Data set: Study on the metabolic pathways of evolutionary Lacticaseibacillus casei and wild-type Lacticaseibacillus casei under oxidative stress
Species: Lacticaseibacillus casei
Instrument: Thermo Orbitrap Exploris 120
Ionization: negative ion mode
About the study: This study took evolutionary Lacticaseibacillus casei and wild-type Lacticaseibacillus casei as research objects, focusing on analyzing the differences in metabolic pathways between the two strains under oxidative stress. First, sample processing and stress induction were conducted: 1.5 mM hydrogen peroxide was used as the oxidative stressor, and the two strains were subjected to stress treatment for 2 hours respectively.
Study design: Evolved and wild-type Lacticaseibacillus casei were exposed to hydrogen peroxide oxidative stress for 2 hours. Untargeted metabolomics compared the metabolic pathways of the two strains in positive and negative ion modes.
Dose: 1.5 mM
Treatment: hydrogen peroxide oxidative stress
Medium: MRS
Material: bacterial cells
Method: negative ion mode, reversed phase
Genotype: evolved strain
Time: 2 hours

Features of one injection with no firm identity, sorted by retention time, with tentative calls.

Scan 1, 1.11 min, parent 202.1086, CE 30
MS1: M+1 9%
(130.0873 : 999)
Ion C9H16NO4-, likely [M-H]- of C9H17NO4; structure open. Likely class: Carboxylic acids and derivatives. A better scan would help confirm this.
Ranked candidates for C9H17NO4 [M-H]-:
- 2-(2-carboxyethylamino)-4-methylpentanoic acid, CC(C)CC(NCCC(=O)O)C(=O)O (9%)
- 2-(2-carboxyethylamino)-3-methylpentanoic acid, CCC(C)C(NCCC(=O)O)C(=O)O (4%)
- not listed (87%)
Peak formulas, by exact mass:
- m/z 130.0873 C6H12NO2- (C3H4O2 lost)

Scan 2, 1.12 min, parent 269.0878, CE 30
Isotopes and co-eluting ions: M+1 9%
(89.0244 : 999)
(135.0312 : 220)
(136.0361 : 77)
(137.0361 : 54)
Precursor loses C6H12O6 to 89.0244. Fragments with one fitting formula: 89.0244 C3H5O3-. Possible markers: 89.0244 (lactate). Tentative formulas, best first: C9H17O9- 0.90. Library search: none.

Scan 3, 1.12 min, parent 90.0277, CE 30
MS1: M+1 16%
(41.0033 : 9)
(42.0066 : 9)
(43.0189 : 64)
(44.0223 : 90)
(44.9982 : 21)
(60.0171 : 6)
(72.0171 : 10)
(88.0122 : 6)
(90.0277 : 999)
Ion formula C3H5O3-; adduct and structure open. The selected precursor is its M+1 isotope peak.

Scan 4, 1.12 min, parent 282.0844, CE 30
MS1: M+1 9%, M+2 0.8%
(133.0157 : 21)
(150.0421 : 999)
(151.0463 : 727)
Tentatively Guanosine, Nc1nc2c(ncn2C2OC(CO)C(O)C2O)c(=O)[nH]1 or a related isomer (C10H13N5O5, [M-H]-).
Ranked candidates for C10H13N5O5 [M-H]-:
- Guanosine, Nc1nc2c(ncn2C2OC(CO)C(O)C2O)c(=O)[nH]1 (17%)
- Crotonoside, Nc1nc(O)nc2c1ncn2C1OC(CO)C(O)C1O (11%)
- Nc1nc2c(ncn2C2(O)COC(CO)C2O)c(=O)[nH]1 (5%)
- not listed (67%)
Peak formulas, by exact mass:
- m/z 150.0421 C5H4N5O-

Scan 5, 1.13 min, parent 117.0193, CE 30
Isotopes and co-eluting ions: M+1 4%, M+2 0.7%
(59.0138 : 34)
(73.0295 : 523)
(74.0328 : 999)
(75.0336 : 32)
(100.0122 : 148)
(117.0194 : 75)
Ion formula C4H5O4-; adduct and structure open. Some main peaks are unassigned, so the spectrum may be mixed.

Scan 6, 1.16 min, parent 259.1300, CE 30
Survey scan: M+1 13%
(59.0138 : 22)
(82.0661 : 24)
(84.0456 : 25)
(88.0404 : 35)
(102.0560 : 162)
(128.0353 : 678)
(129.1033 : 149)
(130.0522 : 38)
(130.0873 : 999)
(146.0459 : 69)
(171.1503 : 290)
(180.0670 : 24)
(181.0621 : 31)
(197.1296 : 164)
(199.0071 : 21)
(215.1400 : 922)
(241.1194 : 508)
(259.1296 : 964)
Tentatively Leu-Glu, CC(C)CC(N)C(=O)NC(CCC(=O)O)C(=O)O or a related isomer (C11H20N2O5, [M-H]-). Likely class: Carboxylic acids and derivatives.
Ranked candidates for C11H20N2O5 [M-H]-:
- Leu-Glu, CC(C)CC(N)C(=O)NC(CCC(=O)O)C(=O)O (10%)
- Isoleucylglutamate, CCC(C)C(N)C(=O)NC(CCC(=O)O)C(=O)O (7%)
- not listed (83%)
Peak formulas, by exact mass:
- m/z 102.0560 C4H8NO2-
- m/z 128.0353 C5H6NO3-
- m/z 129.1033 C6H13N2O-
- m/z 130.0873 C6H12NO2-
- m/z 146.0459 C5H8NO4-
- m/z 171.1503 C9H19N2O- (C2O4 lost)
- m/z 197.1296 C10H17N2O2- (CH2O3 lost)
- m/z 215.1400 C10H19N2O3- (CO2 lost)
- m/z 241.1194 C11H17N2O4- (H2O lost)
- m/z 259.1296 precursor

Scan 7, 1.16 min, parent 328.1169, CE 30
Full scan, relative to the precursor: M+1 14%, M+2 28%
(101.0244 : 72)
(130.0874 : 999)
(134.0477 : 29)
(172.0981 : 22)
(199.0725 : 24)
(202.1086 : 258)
Ion formula probably C12H23ClNO7-.
Peak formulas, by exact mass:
- m/z 101.0244 C4H5O3-
- m/z 130.0874 C6H12NO2-
- m/z 202.1086 C9H16NO4-

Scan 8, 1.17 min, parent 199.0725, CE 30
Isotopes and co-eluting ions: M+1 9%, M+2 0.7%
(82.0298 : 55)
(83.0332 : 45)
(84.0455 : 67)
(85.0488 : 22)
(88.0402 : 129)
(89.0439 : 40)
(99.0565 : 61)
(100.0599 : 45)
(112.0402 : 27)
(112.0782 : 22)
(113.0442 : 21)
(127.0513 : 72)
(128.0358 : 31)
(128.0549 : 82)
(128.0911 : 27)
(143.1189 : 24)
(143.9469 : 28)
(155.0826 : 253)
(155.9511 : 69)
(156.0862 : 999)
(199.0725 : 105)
Ion C8H11N2O4-, likely [M-H]- of C8H12N2O4; structure open. Some main peaks are unassigned, so the spectrum may be mixed.

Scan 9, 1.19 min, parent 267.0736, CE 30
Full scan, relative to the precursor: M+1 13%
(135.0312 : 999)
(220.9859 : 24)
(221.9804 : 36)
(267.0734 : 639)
Tentatively Inosine, O=c1nc[nH]c2c1ncn2C1OC(CO)C(O)C1O or a related isomer (C10H12N4O5, [M-H]-).
Ranked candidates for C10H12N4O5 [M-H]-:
- Inosine, O=c1nc[nH]c2c1ncn2C1OC(CO)C(O)C1O (43%)
- Allopurinol riboside, OCC1OC(n2ncc3c(O)ncnc32)C(O)C1O (13%)
- not listed (44%)
Peak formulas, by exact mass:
- m/z 135.0312 C5H3N4O-
- m/z 267.0734 precursor

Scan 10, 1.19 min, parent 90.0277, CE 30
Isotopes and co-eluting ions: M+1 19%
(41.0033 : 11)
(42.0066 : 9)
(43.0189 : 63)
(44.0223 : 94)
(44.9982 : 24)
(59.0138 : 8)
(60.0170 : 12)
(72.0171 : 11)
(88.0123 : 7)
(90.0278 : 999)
Ion formula C3H5O3-; adduct and structure open. The selected precursor is its M+1 isotope peak.

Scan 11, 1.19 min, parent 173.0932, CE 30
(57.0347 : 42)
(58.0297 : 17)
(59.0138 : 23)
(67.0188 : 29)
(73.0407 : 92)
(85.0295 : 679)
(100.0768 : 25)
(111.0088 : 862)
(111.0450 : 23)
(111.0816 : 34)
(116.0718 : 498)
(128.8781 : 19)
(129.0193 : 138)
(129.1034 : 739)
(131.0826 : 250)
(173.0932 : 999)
Tentatively Gly-Val, CC(C)C(NC(=O)CN)C(=O)O or a related isomer (C7H14N2O3, [M-H]-). Likely class: Carboxylic acids and derivatives. The spectrum may be mixed.
Ranked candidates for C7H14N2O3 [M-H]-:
- Gly-Val, CC(C)C(NC(=O)CN)C(=O)O (67%)
- Glycylnorvaline, CCCC(NC(=O)CN)C(=O)O (4%)
- not listed (29%)
Peak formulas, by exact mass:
- m/z 57.0347 C3H5O-
- m/z 73.0407 C2H5N2O-
- m/z 85.0295 C4H5O2- (C3H8N2O lost)
- m/z 116.0718 C5H10NO2- (C2H3NO lost)
- m/z 129.1034 C6H13N2O- (CO2 lost)
- m/z 131.0826 C5H11N2O2- (C2H2O lost)
- m/z 173.0932 precursor

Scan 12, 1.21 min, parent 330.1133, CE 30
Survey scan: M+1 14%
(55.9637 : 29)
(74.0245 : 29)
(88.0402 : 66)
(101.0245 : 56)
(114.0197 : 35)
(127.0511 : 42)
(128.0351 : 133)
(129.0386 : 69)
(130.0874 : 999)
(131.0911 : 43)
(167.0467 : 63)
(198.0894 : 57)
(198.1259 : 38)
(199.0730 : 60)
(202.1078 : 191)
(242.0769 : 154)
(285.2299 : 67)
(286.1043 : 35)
Tentative formulas, best first: C13H20N3O5S- 0.63; C21H16NO3- 0.28. If right, neutral C13H21N3O5S, [M-H]-. If C13H20N3O5S-: assigned ions: 202.1078 C9H16NO4-, 199.0730 C8H11N2O4-, 167.0467 C7H7N2O3-, 130.0874 C6H12NO2-, 129.0386 C6H9OS-, 128.0351 C5H6NO3-, 127.0511 C5H7N2O2-, 101.0245 C4H5O3-, 88.0402 C3H6NO2-. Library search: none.

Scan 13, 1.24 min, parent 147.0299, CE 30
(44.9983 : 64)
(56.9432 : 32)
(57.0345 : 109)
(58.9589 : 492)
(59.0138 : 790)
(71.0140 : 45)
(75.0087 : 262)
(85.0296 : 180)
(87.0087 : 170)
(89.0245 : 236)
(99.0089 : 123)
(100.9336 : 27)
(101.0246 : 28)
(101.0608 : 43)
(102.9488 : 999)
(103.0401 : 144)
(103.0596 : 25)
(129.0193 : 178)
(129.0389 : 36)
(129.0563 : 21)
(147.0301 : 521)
Ion formula C5H7O5-; adduct and structure open. The spectrum may be mixed.
Peak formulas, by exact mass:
- m/z 44.9983 CHO2-
- m/z 57.0345 C3H5O- (C2H2O4 lost)
- m/z 59.0138 C2H3O2- (C3H4O3 lost)
- m/z 71.0140 C3H3O2- (C2H4O3 lost)
- m/z 75.0087 C2H3O3- (C3H4O2 lost)
- m/z 85.0296 C4H5O2- (CH2O3 lost)
- m/z 87.0087 C3H3O3- (C2H4O2 lost)
- m/z 89.0245 C3H5O3- (C2H2O2 lost)
- m/z 99.0089 C4H3O3- (CH4O2 lost)
- m/z 103.0401 C4H7O3- (CO2 lost)
- m/z 129.0193 C5H5O4- (H2O lost)
- m/z 147.0301 precursor

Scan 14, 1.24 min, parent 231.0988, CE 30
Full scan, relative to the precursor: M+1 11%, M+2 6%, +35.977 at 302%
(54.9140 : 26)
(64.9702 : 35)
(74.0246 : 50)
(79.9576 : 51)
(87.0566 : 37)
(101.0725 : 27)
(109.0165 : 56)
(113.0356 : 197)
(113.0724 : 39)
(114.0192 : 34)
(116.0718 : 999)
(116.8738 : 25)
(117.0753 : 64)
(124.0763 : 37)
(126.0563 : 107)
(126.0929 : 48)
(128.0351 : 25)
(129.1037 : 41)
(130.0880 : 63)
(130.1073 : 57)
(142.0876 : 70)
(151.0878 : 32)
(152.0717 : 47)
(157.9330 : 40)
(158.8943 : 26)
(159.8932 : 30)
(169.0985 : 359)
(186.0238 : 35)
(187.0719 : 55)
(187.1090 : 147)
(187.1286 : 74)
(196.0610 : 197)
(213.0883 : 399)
[M-H]- of C9H16N2O5; probably Aspartyl-Valine, CC(C)C(NC(=O)C(N)CC(=O)O)C(=O)O or a near isomer. Likely class: Carboxylic acids and derivatives.
Ranked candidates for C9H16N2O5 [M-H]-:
- Aspartyl-Valine, CC(C)C(NC(=O)C(N)CC(=O)O)C(=O)O (77%)
- not listed (23%)
Peak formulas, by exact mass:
- m/z 74.0246 C2H4NO2-
- m/z 113.0356 C4H5N2O2-
- m/z 116.0718 C5H10NO2-
- m/z 126.0563 C6H8NO2-
- m/z 126.0929 C7H12NO-
- m/z 129.1037 C6H13N2O-
- m/z 130.0880 C6H12NO2-
- m/z 142.0876 C7H12NO2- (C2H3NO3 lost)
- m/z 152.0717 C8H10NO2- (CH5NO3 lost)
- m/z 169.0985 C8H13N2O2- (CH2O3 lost)
- m/z 187.0719 C7H11N2O4- (C2H4O lost)
- m/z 187.1090 C8H15N2O3- (CO2 lost)
- m/z 196.0610 C9H10NO4- (H2O + NH3 lost)
- m/z 213.0883 C9H13N2O4- (H2O lost)

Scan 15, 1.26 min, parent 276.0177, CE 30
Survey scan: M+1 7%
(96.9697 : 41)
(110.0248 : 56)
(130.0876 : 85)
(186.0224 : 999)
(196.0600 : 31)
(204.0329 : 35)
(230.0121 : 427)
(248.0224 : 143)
Ion formula probably C9H10NO7S-.
Peak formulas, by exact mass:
- m/z 110.0248 C5H4NO2-
- m/z 186.0224 C7H8NO3S- (C2H2O4 lost)
- m/z 230.0121 C8H8NO5S- (CH2O2 lost)

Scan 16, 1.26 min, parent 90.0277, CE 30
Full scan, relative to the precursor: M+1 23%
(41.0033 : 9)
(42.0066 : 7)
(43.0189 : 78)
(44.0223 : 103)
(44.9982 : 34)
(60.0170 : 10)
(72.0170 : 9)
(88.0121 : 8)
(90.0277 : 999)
Ion formula C3H5O3-; adduct and structure open. The selected precursor is its M+1 isotope peak.
